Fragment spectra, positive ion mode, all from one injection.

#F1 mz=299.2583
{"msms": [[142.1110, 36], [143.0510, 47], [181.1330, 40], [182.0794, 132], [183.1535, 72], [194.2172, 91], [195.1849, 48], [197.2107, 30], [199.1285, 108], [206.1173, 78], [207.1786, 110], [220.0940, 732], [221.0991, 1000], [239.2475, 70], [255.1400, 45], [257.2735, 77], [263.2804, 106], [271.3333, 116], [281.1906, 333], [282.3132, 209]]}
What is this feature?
Tentative composition C18H35O3+. Some main peaks are unassigned, so the spectrum may be mixed. Observed at 14.9 min.

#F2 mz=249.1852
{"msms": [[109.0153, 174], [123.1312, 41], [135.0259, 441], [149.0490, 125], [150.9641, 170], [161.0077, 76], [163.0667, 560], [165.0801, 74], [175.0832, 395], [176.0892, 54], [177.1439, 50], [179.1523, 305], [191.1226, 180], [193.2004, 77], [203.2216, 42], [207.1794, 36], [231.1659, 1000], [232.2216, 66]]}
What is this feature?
Composition C16H25O2+; not identified further. A better scan would help confirm this. Some main peaks are unassigned, so the spectrum may be mixed. Observed at 15.0 min.

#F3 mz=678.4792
{"msms": [[121.0650, 145, "C8H9O+"], [128.9531, 61], [133.0862, 1000, "C6H13O3+"], [147.0810, 121, "C10H11O+"], [165.0915, 237, "C10H13O2+"], [175.0974, 70, "C8H15O4+"], [177.1125, 192, "C8H17O4+"], [209.1178, 90, "C12H17O3+"], [222.9553, 46], [247.2060, 542, "C17H27O+"], [255.7156, 48], [291.2325, 890, "C19H31O2+"], [303.9229, 53], [346.3495, 46], [484.9464, 42], [503.5947, 46], [586.6847, 58], [617.2955, 43]]}
Best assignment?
Tentatively CCCCCCCCCc1ccc(OCCOCCOCCOCCOCCOCCOCCOCCOCCOCCO)cc1 or a related isomer (C35H64O11, [M+NH4]+). Class: Phenol ethers. (p = 0.52). Observed at 15.0 min.
Chance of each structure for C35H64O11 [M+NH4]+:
CCCCCCCCCc1ccc(OCCOCCOCCOCCOCCOCCOCCOCCOCCOCCO)cc1: 34%
CC(C)CC(C)CC(C)c1ccc(OCCOCCOCCOCCOCCOCCOCCOCCOCCOCCO)cc1: 6%
CCC(C)CCC(CC)c1ccc(OCCOCCOCCOCCOCCOCCOCCOCCOCCOCCO)cc1: 6%
CCCCCCC(C)(C)c1ccc(OCCOCCOCCOCCOCCOCCOCCOCCOCCOCCO)cc1: 4%
CC(C)CCCCCCc1ccc(OCCOCCOCCOCCOCCOCCOCCOCCOCCOCCO)cc1: 3%
other: 47%

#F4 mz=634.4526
{"msms": [[121.0649, 263, "C8H9O+"], [124.0981, 61], [133.0860, 1000, "C6H13O3+"], [139.9426, 61], [147.0805, 133, "C10H11O+"], [165.0912, 361, "C10H13O2+"], [177.1121, 227, "C8H17O4+"], [191.1071, 80, "C12H15O2+"], [209.1181, 100, "C12H17O3+"], [247.2060, 691, "C17H27O+"], [265.7444, 56], [291.2320, 951, "C19H31O2+"], [319.6602, 59], [391.3887, 60], [610.3794, 56], [616.5296, 65]]}
Annotation?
[M+NH4]+ of C33H60O10; best candidate, uncertain: Nonoxynol-9, CCCCCCCCCc1ccc(OCCOCCOCCOCCOCCOCCOCCOCCOCCO)cc1. Class: Phenol ethers. (p = 0.65). Observed at 15.1 min.
Chance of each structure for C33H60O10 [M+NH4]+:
Nonoxynol-9, CCCCCCCCCc1ccc(OCCOCCOCCOCCOCCOCCOCCOCCOCCO)cc1: 65%
CCC(C)CC(C)(CC)c1ccc(OCCOCCOCCOCCOCCOCCOCCOCCOCCO)cc1: 6%
CCC(C)CCC(CC)c1ccc(OCCOCCOCCOCCOCCOCCOCCOCCOCCO)cc1: 5%
CCCCCCC(C)(C)c1ccc(OCCOCCOCCOCCOCCOCCOCCOCCOCCO)cc1: 4%
other: 20%

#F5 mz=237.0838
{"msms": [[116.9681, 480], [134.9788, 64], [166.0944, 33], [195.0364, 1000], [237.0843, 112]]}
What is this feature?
Probably not a sample metabolite as such: calcium adduct ion, CaC8H21O3S+. (p = 0.93). Observed at 15.1 min.

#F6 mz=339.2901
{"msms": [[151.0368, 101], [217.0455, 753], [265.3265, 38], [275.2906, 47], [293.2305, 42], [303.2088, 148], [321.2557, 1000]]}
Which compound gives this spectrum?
Composition C21H39O3+; not identified further. A better scan would help confirm this. Some main peaks are unassigned, so the spectrum may be mixed. Observed at 15.1 min.

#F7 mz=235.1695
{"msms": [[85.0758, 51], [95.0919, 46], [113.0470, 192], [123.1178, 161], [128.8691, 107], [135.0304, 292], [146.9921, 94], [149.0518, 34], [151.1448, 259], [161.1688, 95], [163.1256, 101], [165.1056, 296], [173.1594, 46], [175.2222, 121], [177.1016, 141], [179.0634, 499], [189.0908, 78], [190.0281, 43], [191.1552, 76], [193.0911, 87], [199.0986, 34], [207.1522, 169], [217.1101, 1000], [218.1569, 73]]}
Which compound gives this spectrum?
Tentative composition C15H23O2+. A better scan would help confirm this. Some main peaks are unassigned, so the spectrum may be mixed. Observed at 15.4 min.

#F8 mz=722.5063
{"msms": [[121.0647, 168, "C8H9O+"], [131.0700, 103, "C6H11O3+"], [133.0860, 1000, "C6H13O3+"], [135.0800, 33], [147.0808, 151, "C10H11O+"], [149.0964, 113, "C10H13O+"], [163.1125, 86, "C11H15O+"], [165.0911, 233, "C10H13O2+"], [167.0718, 31], [175.0977, 43, "C8H15O4+"], [177.1125, 195, "C8H17O4+"], [191.1066, 56, "C12H15O2+"], [193.1225, 47, "C12H17O2+"], [209.1165, 63, "C12H17O3+"], [247.2062, 754, "C17H27O+"], [273.2221, 63, "C19H29O+"], [284.7746, 33], [289.2510, 45], [291.2321, 923, "C19H31O2+"], [302.2507, 31], [374.6694, 33], [466.4905, 34], [523.8021, 32], [535.9988, 31]]}
Best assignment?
Tentatively CCCCCCCCCc1ccc(OCCOCCOCCOCCOCCOCCOCCOCCOCCOCCOCCO)cc1 or a related isomer (C37H68O12, [M+NH4]+). Class: Phenol ethers. (p = 0.53). Observed at 15.6 min.
Chance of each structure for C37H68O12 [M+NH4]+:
CCCCCCCCCc1ccc(OCCOCCOCCOCCOCCOCCOCCOCCOCCOCCOCCO)cc1: 39%
CCCCCCC(C)(C)c1ccc(OCCOCCOCCOCCOCCOCCOCCOCCOCCOCCOCCO)cc1: 5%
CCC(C)CCC(CC)c1ccc(OCCOCCOCCOCCOCCOCCOCCOCCOCCOCCOCCO)cc1: 5%
CCCCCC(C)(CC)c1ccc(OCCOCCOCCOCCOCCOCCOCCOCCOCCOCCOCCO)cc1: 4%
other: 47%

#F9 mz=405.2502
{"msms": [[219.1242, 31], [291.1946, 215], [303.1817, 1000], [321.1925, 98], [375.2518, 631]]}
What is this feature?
Formula candidates: C21H33N4O4+, score 0.35. Observed at 15.7 min.

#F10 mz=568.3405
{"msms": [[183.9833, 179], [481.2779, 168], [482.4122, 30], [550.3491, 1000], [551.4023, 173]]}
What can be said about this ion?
Composition C30H51NO7P+; not identified further. A better scan would help confirm this. Some main peaks are unassigned, so the spectrum may be mixed. Observed at 15.8 min.

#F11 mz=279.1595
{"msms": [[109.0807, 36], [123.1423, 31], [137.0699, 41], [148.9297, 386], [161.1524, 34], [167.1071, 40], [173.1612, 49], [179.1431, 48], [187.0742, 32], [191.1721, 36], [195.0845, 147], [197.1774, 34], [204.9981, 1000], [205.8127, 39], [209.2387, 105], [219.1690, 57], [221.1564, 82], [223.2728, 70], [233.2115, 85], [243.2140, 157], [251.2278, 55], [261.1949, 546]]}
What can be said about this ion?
Composition C16H23O4+; not identified further. A better scan would help confirm this. Some main peaks are unassigned, so the spectrum may be mixed. Observed at 15.9 min.

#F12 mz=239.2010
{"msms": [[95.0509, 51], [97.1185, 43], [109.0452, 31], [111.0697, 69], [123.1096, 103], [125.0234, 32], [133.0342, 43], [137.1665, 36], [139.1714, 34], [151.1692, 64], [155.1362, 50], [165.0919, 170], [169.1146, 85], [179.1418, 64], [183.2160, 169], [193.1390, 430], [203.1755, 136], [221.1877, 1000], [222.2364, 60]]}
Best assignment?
Composition C15H27O2+; not identified further. A better scan would help confirm this. Some main peaks are unassigned, so the spectrum may be mixed. Observed at 16.0 min.

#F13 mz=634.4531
{"msms": [[121.0649, 216, "C8H9O+"], [131.0701, 57, "C6H11O3+"], [133.0860, 1000, "C6H13O3+"], [135.0804, 30], [147.0806, 143, "C10H11O+"], [149.0966, 50, "C10H13O+"], [163.1124, 38], [165.0913, 282, "C10H13O2+"], [167.1077, 35], [175.0979, 36], [177.1125, 231, "C8H17O4+"], [191.1064, 68, "C12H15O2+"], [193.1224, 37], [209.1175, 86, "C12H17O3+"], [211.1320, 35], [221.1389, 35], [247.2060, 535, "C17H27O+"], [273.2215, 57, "C19H29O+"], [291.2325, 880, "C19H31O2+"], [335.2581, 45, "C21H35O3+"]]}
Annotation?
[M+NH4]+ of C33H60O10; best candidate, uncertain: Nonoxynol-9, CCCCCCCCCc1ccc(OCCOCCOCCOCCOCCOCCOCCOCCOCCO)cc1. Class: Phenol ethers. (p = 0.52). Observed at 16.0 min.
Chance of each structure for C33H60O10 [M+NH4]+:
Nonoxynol-9, CCCCCCCCCc1ccc(OCCOCCOCCOCCOCCOCCOCCOCCOCCO)cc1: 52%
CCC(C)CCC(CC)c1ccc(OCCOCCOCCOCCOCCOCCOCCOCCOCCO)cc1: 7%
CCC(C)CC(C)(CC)c1ccc(OCCOCCOCCOCCOCCOCCOCCOCCOCCO)cc1: 6%
CCCCCCC(C)(C)c1ccc(OCCOCCOCCOCCOCCOCCOCCOCCOCCO)cc1: 5%
other: 30%

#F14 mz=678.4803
{"msms": [[90.0885, 41], [121.0644, 155, "C8H9O+"], [133.0861, 1000, "C6H13O3+"], [147.0803, 104, "C10H11O+"], [149.0960, 117, "C10H13O+"], [165.0910, 224, "C10H13O2+"], [177.1114, 223, "C8H17O4+"], [184.0734, 83], [184.9168, 45], [209.1174, 108, "C12H17O3+"], [219.8658, 43], [247.2061, 496, "C17H27O+"], [266.1400, 62, "C14H20NO4+"], [273.2209, 82, "C19H29O+"], [291.2325, 742, "C19H31O2+"], [306.7908, 44], [502.7205, 47], [509.8669, 55], [559.6868, 49], [642.5515, 52], [646.3004, 49]]}
Annotation?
Tentatively CCCCCCCCCc1ccc(OCCOCCOCCOCCOCCOCCOCCOCCOCCOCCO)cc1 or a related isomer (C35H64O11, [M+NH4]+). Class: Phenol ethers. (p = 0.52). Observed at 16.0 min.
Chance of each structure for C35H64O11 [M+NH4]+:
CCCCCCCCCc1ccc(OCCOCCOCCOCCOCCOCCOCCOCCOCCOCCO)cc1: 34%
CC(C)CC(C)CC(C)c1ccc(OCCOCCOCCOCCOCCOCCOCCOCCOCCOCCO)cc1: 6%
CCC(C)CCC(CC)c1ccc(OCCOCCOCCOCCOCCOCCOCCOCCOCCOCCO)cc1: 6%
CCCCCCC(C)(C)c1ccc(OCCOCCOCCOCCOCCOCCOCCOCCOCCOCCO)cc1: 4%
CC(C)CCCCCCc1ccc(OCCOCCOCCOCCOCCOCCOCCOCCOCCOCCO)cc1: 3%
other: 47%

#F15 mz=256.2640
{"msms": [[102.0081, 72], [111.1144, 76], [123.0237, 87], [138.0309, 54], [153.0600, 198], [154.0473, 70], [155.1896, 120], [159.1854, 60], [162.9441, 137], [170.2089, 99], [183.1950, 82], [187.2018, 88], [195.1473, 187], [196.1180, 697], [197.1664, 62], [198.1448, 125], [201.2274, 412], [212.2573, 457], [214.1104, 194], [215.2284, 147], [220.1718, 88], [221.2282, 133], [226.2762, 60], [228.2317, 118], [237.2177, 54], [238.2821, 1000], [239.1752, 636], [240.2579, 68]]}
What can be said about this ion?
Tentative composition C16H34NO+. A better scan would help confirm this. Some main peaks are unassigned, so the spectrum may be mixed. Observed at 16.1 min.

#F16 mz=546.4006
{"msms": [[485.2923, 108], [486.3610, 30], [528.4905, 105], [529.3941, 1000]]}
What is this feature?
Composition C29H56NO8+; not identified further. A better scan would help confirm this. Observed at 16.1 min.

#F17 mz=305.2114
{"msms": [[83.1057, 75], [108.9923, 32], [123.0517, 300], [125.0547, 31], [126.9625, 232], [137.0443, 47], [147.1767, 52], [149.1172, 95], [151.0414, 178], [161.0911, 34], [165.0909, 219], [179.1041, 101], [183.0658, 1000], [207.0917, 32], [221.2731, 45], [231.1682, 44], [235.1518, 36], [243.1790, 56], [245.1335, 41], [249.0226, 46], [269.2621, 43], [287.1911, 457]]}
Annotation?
Composition C19H29O3+; not identified further. A better scan would help confirm this. Some main peaks are unassigned, so the spectrum may be mixed. Observed at 16.1 min.

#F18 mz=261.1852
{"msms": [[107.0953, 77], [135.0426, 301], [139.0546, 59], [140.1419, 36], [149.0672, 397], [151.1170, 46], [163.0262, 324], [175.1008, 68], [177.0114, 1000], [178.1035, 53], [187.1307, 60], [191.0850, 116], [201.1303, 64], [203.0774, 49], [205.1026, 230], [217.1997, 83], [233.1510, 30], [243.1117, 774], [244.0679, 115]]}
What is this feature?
Tentative composition C17H25O2+. A better scan would help confirm this. Some main peaks are unassigned, so the spectrum may be mixed. Observed at 16.2 min.

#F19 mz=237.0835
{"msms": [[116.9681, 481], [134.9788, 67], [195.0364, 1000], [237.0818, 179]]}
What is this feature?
Probably not a sample metabolite as such: calcium adduct ion, CaC8H21O3S+. (p = 0.93). Observed at 16.2 min.

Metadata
Sample origin: Homo sapiens
Instrument: LTQ Orbitrap Velos
Material: Calu-3 2B4 cells
Method: lipidomics, positive mode
Time: 0 hours
Treatment: MERS-CoV delta16 mutant infection
Title: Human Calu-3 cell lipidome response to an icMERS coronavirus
